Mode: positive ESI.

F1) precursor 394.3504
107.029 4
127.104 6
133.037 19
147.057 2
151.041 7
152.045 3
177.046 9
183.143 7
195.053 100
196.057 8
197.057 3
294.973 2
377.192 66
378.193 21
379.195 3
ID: The ion is C21H48NO5+. This scan alone may not settle the call. It comes off at 405 s.

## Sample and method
Sample origin: Homo sapiens
Acquired on: maXis
Preparation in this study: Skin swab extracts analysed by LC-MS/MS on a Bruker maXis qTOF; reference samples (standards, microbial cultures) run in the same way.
Sample: material: skin swab
Dataset: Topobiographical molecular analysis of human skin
